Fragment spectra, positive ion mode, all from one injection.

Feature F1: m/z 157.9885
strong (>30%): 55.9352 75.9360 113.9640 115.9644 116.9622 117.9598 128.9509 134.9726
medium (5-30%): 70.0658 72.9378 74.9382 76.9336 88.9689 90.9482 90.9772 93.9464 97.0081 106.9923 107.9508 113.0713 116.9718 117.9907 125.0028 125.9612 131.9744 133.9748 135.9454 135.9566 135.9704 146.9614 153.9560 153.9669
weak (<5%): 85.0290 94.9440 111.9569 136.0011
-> Reads as inorganic or metal-containing ion. Estimated probability 0.80. Eluted at 0.2 min.

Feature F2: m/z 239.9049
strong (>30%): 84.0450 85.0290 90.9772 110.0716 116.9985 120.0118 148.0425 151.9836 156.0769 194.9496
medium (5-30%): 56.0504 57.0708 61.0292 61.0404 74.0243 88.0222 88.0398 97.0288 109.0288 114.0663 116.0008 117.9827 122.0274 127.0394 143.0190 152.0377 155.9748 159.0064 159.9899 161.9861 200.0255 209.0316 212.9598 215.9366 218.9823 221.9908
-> No confident match or formula. Eluted at 0.2 min.

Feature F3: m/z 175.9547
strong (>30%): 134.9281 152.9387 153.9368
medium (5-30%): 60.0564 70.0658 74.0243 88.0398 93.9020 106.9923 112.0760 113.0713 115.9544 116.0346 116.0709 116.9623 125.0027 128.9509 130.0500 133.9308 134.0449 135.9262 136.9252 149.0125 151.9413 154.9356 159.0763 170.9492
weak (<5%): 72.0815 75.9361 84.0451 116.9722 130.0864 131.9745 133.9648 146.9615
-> Reads as inorganic or metal-containing ion. Estimated probability 0.80. Eluted at 0.3 min.

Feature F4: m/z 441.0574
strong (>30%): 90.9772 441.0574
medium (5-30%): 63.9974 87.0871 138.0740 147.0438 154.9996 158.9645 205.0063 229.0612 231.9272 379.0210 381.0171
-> Composition C18H13ClF3N4O4+; not identified further. A better scan would help confirm this. Eluted at 3.8 min.

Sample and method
Instrument: Q Exactive
Study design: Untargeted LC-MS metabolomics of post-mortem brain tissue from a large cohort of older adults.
Run type: blank
Dataset: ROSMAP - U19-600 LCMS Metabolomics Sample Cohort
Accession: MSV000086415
